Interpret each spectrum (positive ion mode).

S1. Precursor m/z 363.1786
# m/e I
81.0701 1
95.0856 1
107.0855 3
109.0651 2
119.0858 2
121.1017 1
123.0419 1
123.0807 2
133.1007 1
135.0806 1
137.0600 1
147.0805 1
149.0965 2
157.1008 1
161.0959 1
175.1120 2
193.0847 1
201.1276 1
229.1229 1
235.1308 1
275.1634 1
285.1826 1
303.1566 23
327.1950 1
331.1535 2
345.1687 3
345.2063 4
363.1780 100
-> Best ion formula, uncertain: C18H28NaO6+. Confidence 0.84. Elutes at 485 s.
Peak assignments: m/z 363.1780 C18H28NaO6+ precursor | m/z 345.1687 C18H26NaO5+ (H2O lost) | m/z 303.1566 C16H24NaO4+ (C2H4O2 lost) | m/z 285.1826 C17H26NaO2+ (CH2O4 lost) | m/z 235.1308 C12H20NaO3+ (C6H8O3 lost) | m/z 229.1229 C15H17O2+ (C3H11NaO4 lost) | m/z 201.1276 C14H17O+ (C4H11NaO5 lost) | m/z 193.0847 C9H14NaO3+ (C9H14O3 lost) | m/z 175.1120 C12H15O+ (C6H13NaO5 lost) | m/z 161.0959 C11H13O+ | m/z 157.1008 C12H13+ | m/z 149.0965 C10H13O+ | m/z 147.0805 C10H11O+ | m/z 137.0600 C8H9O2+ | m/z 135.0806 C9H11O+ | m/z 133.1007 C10H13+ | m/z 123.0807 C8H11O+ | m/z 123.0419 C5H8NaO2+ | m/z 121.1017 C9H13+ | m/z 119.0858 C9H11+ | m/z 109.0651 C7H9O+ | m/z 107.0855 C8H11+ | m/z 95.0856 C7H11+ | m/z 81.0701 C6H9+

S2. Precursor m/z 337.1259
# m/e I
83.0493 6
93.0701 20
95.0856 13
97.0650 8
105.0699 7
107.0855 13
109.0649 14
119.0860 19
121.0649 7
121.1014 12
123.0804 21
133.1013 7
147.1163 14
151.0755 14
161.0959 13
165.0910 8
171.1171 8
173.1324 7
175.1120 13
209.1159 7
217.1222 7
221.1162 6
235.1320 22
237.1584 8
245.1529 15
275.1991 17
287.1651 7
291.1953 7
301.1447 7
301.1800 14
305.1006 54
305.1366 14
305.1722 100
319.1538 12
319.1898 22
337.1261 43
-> Best ion formula, uncertain: C15H22NaO7+. Confidence 0.60. Elutes at 486 s.
Peak assignments: m/z 337.1261 C15H22NaO7+ precursor | m/z 305.1006 C14H18NaO6+ (CH4O lost) | m/z 217.1222 C14H17O2+ (CH5NaO5 lost) | m/z 209.1159 C10H18NaO3+ (C5H4O4 lost) | m/z 175.1120 C12H15O+ (C3H7NaO6 lost) | m/z 173.1324 C13H17+ (C2H5NaO7 lost) | m/z 171.1171 C13H15+ (C2H7NaO7 lost) | m/z 165.0910 C10H13O2+ (C5H9NaO5 lost) | m/z 161.0959 C11H13O+ (C4H9NaO6 lost) | m/z 151.0755 C9H11O2+ (C6H11NaO5 lost) | m/z 147.1163 C11H15+ (C4H7NaO7 lost) | m/z 133.1013 C10H13+ | m/z 123.0804 C8H11O+ | m/z 121.1014 C9H13+ | m/z 121.0649 C8H9O+ | m/z 119.0860 C9H11+ | m/z 109.0649 C7H9O+ | m/z 107.0855 C8H11+ | m/z 105.0699 C8H9+ | m/z 97.0650 C6H9O+ | m/z 95.0856 C7H11+ | m/z 93.0701 C7H9+ | m/z 83.0493 C5H7O+

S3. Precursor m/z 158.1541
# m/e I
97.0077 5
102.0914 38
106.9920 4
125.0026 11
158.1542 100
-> C9H20NO+; most likely C9H19NO as [M+H]+. No structure assigned. Confidence 0.82. Elutes at 486 s.
Peak assignments: m/z 158.1542 C9H20NO+ precursor | m/z 102.0914 C5H12NO+ (C4H8 lost)

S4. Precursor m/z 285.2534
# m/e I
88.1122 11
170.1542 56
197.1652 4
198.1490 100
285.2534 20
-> Tentatively N,N'-dipentylhexanediamide, CCCCCNC(=O)CCCCC(=O)NCCCCC (C16H32N2O2, [M+H]+). Confidence 0.59. Elutes at 488 s.
Peak assignments: m/z 285.2534 C16H33N2O2+ precursor | m/z 198.1490 C11H20NO2+ (C5H13N lost) | m/z 197.1652 C11H21N2O+ (C5H12O lost) | m/z 170.1542 C10H20NO+ (C6H13NO lost) | m/z 88.1122 C5H14N+ (C11H19NO2 lost)
Chance of each structure for C16H32N2O2 [M+H]+: N,N'-dipentylhexanediamide, CCCCCNC(=O)CCCCC(=O)NCCCCC 0.59 | N,N'-bis(3-methylbutyl)hexanediamide, CC(C)CCNC(=O)CCCCC(=O)NCCC(C)C 0.06 | none of these 0.35

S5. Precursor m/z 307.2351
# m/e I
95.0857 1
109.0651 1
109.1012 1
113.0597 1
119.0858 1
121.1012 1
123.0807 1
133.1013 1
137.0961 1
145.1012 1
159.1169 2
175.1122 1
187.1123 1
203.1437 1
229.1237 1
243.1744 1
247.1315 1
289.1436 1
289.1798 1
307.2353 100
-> Tentatively N,N'-dipentylhexanediamide, CCCCCNC(=O)CCCCC(=O)NCCCCC (C16H32N2O2, [M+Na]+). This ion alone may not settle the call. Confidence 0.52. Elutes at 488 s.
Peak assignments: m/z 307.2353 C16H32N2NaO2+ precursor | m/z 159.1169 C12H15+ (C4H17N2NaO2 lost) | m/z 145.1012 C11H13+ (C5H19N2NaO2 lost) | m/z 137.0961 C9H13O+ (C7H19N2NaO lost) | m/z 133.1013 C10H13+ (C6H19N2NaO2 lost) | m/z 123.0807 C8H11O+ (C8H21N2NaO lost) | m/z 121.1012 C9H13+ (C7H19N2NaO2 lost) | m/z 119.0858 C9H11+ (C7H21N2NaO2 lost) | m/z 113.0597 C6H9O2+ (C10H23N2Na lost) | m/z 109.1012 C8H13+ (C8H19N2NaO2 lost) | m/z 109.0651 C7H9O+ (C9H23N2NaO lost) | m/z 95.0857 C7H11+

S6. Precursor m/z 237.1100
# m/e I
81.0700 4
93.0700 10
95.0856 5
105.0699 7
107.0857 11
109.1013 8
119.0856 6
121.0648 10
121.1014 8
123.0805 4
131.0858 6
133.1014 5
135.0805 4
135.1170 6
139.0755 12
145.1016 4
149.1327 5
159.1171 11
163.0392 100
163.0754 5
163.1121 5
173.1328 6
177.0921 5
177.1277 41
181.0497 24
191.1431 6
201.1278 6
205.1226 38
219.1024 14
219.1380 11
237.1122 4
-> Best ion formula, uncertain: C11H18NaO4+. This spectrum alone may not be enough to confirm it. Much of the strong signal is not assigned to this ion. Elutes at 490 s.

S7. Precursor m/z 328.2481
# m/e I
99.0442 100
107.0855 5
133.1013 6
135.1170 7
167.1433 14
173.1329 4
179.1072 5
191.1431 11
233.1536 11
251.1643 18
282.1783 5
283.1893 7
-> Formula candidates: C18H34NO4+ (82% of fragment height). Assuming C18H34NO4+: peaks explained: 251.1643 C15H23O3+, 233.1536 C15H21O2+, 179.1072 C11H15O2+, 173.1329 C13H17+, 167.1433 C11H19O+, 135.1170 C10H15+, 133.1013 C10H13+, 107.0855 C8H11+, 99.0442 C5H7O2+. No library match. Elutes at 490 s.

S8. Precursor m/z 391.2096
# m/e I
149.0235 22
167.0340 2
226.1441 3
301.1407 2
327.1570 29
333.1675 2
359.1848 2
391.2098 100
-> C20H32NaO6+; most likely C20H32O6 as [M+Na]+. No structure assigned. Confidence 0.83. Elutes at 491 s.
Peak assignments: m/z 391.2098 C20H32NaO6+ precursor | m/z 333.1675 C17H26NaO5+ (C3H6O lost) | m/z 301.1407 C16H22NaO4+ (C4H10O2 lost) | m/z 167.0340 C8H7O4+ | m/z 149.0235 C8H5O3+

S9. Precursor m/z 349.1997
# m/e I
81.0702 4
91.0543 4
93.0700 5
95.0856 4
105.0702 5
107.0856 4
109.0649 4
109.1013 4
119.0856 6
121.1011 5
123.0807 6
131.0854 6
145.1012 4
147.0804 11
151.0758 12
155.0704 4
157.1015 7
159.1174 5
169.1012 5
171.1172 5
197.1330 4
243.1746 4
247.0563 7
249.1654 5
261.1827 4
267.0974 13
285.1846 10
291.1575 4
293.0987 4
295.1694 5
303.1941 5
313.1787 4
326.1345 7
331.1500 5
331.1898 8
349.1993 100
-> Mass differences fit H2O to 331.1898, 2 H2O to 313.1787, CH2O2 to 303.1941, CH2O2 + H2O to 285.1846. Small ions: 171.1172 C13H15+, 169.1012 C13H13+, 159.1174 C12H15+, 157.1015 C12H13+, 155.0704 C8H11O3+, 151.0758 C9H11O2+, 145.1012 C11H13+, 131.0854 C10H11+, 123.0807 C8H11O+, 121.1011 C9H13+, 119.0856 C9H11+, 109.1013 C8H13+, 109.0649 C7H9O+, 107.0856 C8H11+, 105.0702 C8H9+, 95.0856 C7H11+, 93.0700 C7H9+, 91.0543 C7H7+, 81.0702 C6H9+. Possible markers: 91.0543 (benzyl or tropylium). No formula scored well. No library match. Elutes at 492 s.

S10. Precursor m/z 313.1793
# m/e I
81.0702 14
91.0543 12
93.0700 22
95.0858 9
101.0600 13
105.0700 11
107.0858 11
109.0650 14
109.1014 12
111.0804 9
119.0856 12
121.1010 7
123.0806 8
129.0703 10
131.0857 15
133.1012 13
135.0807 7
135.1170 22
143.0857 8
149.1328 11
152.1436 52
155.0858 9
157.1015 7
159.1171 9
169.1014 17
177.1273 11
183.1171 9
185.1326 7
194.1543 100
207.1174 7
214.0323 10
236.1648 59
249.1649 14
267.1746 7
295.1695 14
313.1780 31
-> Best ion formula, uncertain: C20H25O3+. A better scan would help confirm this. Confidence 0.81. Elutes at 492 s.
Peak assignments: m/z 313.1780 C20H25O3+ precursor | m/z 295.1695 C20H23O2+ (H2O lost) | m/z 267.1746 C19H23O+ (CH2O2 lost) | m/z 249.1649 C19H21+ (CH2O2 + H2O lost) | m/z 207.1174 C16H15+ (C4H10O3 lost) | m/z 185.1326 C14H17+ (C6H8O3 lost) | m/z 183.1171 C14H15+ (C6H10O3 lost) | m/z 177.1273 C12H17O+ (C8H8O2 lost) | m/z 169.1014 C13H13+ (C7H12O3 lost) | m/z 159.1171 C12H15+ (C8H10O3 lost) | m/z 157.1015 C12H13+ (C8H12O3 lost) | m/z 155.0858 C12H11+ (C8H14O3 lost) | m/z 149.1328 C11H17+ (C9H8O3 lost) | m/z 143.0857 C11H11+ (C9H14O3 lost) | m/z 135.1170 C10H15+ (C10H10O3 lost) | m/z 135.0807 C9H11O+ (C11H14O2 lost) | m/z 133.1012 C10H13+ (C10H12O3 lost) | m/z 131.0857 C10H11+ (C10H14O3 lost) | m/z 129.0703 C10H9+ (C10H16O3 lost) | m/z 123.0806 C8H11O+ (C12H14O2 lost) | m/z 121.1010 C9H13+ (C11H12O3 lost) | m/z 119.0856 C9H11+ (C11H14O3 lost) | m/z 111.0804 C7H11O+ | m/z 109.1014 C8H13+ | m/z 109.0650 C7H9O+ | m/z 107.0858 C8H11+ | m/z 105.0700 C8H9+ | m/z 101.0600 C5H9O2+ | m/z 95.0858 C7H11+ | m/z 93.0700 C7H9+ | m/z 91.0543 C7H7+ | m/z 81.0702 C6H9+

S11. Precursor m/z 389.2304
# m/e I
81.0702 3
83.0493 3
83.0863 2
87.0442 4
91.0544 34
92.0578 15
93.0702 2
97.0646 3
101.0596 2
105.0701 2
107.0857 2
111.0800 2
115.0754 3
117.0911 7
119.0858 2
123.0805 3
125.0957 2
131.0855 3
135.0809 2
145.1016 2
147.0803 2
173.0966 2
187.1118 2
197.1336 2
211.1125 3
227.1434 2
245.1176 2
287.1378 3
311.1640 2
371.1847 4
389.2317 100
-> C21H34NaO5+; most likely C21H34O5 as [M+Na]+. No structure assigned. Confidence 0.74. Elutes at 496 s.
Peak assignments: m/z 389.2317 C21H34NaO5+ precursor | m/z 211.1125 C15H15O+ (C6H19NaO4 lost) | m/z 197.1336 C15H17+ (C6H17NaO5 lost) | m/z 187.1118 C13H15O+ | m/z 173.0966 C12H13O+ | m/z 147.0803 C10H11O+ | m/z 145.1016 C11H13+ | m/z 135.0809 C9H11O+ | m/z 131.0855 C10H11+ | m/z 125.0957 C8H13O+ | m/z 123.0805 C8H11O+ | m/z 119.0858 C9H11+ | m/z 117.0911 C6H13O2+ | m/z 115.0754 C6H11O2+ | m/z 111.0800 C7H11O+ | m/z 107.0857 C8H11+ | m/z 105.0701 C8H9+ | m/z 101.0596 C5H9O2+ | m/z 97.0646 C6H9O+ | m/z 93.0702 C7H9+ | m/z 91.0544 C7H7+ | m/z 87.0442 C4H7O2+ | m/z 83.0863 C6H11+ | m/z 83.0493 C5H7O+ | m/z 81.0702 C6H9+
Chance of each structure for C21H34O5 [M+Na]+: CC12CCC(O)CC1CCC1C2C(O)CC2(C)C1CCC2(O)C(=O)CO 0.10 | none of these 0.90

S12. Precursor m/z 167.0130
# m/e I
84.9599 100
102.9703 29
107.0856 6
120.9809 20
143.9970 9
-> Likely inorganic or metal-containing ion. Confidence 0.80. Elutes at 496 s.

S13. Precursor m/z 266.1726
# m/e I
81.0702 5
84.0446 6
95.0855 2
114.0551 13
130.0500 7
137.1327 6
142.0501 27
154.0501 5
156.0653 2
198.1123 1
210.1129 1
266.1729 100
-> Ion formula C13H25NNaO3+; adduct and structure open. This ion alone may not settle the call. Confidence 0.98. Elutes at 496 s.
Peak assignments: m/z 266.1729 C13H25NNaO3+ precursor | m/z 137.1327 C10H17+ (C3H8NNaO3 lost) | m/z 130.0500 C5H8NO3+ (C8H17Na lost) | m/z 114.0551 C5H8NO2+ (C8H17NaO lost) | m/z 95.0855 C7H11+ (C6H14NNaO3 lost) | m/z 84.0446 C4H6NO+ (C9H19NaO2 lost) | m/z 81.0702 C6H9+ (C7H16NNaO3 lost)

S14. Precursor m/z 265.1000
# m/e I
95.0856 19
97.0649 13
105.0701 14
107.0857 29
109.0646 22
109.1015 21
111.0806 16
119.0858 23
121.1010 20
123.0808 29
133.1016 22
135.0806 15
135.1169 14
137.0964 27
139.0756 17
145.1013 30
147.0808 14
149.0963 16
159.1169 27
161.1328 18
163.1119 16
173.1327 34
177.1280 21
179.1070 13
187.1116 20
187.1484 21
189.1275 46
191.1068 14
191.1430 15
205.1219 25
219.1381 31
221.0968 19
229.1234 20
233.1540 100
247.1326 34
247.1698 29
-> Mass differences fit HCl to 229.1234. Small ions: 173.1327 C13H17+, 163.1119 C11H15O+, 161.1328 C12H17+, 159.1169 C12H15+, 149.0963 C10H13O+, 145.1013 C11H13+, 137.0964 C9H13O+, 135.1169 C10H15+, 135.0806 C9H11O+, 133.1016 C10H13+, 123.0808 C8H11O+, 121.1010 C9H13+, 119.0858 C9H11+, 111.0806 C7H11O+, 109.1015 C8H13+, 109.0646 C7H9O+, 107.0857 C8H11+, 105.0701 C8H9+, 97.0649 C6H9O+, 95.0856 C7H11+. No formula scored well. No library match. Elutes at 496 s.

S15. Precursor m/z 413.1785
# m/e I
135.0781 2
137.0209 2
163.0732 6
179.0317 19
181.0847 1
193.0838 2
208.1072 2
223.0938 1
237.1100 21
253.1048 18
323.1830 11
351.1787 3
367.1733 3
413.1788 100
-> Best ion formula, uncertain: C18H30NaO9+. Confidence 0.51. Elutes at 500 s.
Peak assignments: m/z 413.1788 C18H30NaO9+ precursor | m/z 367.1733 C17H28NaO7+ (CH2O2 lost) | m/z 351.1787 C17H28NaO6+ (CH2O3 lost) | m/z 323.1830 C16H28NaO5+ (C2H2O4 lost) | m/z 253.1048 C11H18NaO5+ (C7H12O4 lost) | m/z 237.1100 C11H18NaO4+ (C7H12O5 lost) | m/z 223.0938 C10H16NaO4+ (C8H14O5 lost) | m/z 193.0838 C9H14NaO3+ | m/z 181.0847 C8H14NaO3+ | m/z 179.0317 C7H8NaO4+ | m/z 163.0732 C8H12NaO2+ | m/z 137.0209 C5H6NaO3+ | m/z 135.0781 C7H12NaO+

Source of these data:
Organism: Pseudo-nitzschia multiseries
Mass spectrometer: Q-Exactive
This injection: material: culture dissolved organic matter; extract: filtered (DOM)
Dataset: Pseudonitzschia Metabolomes
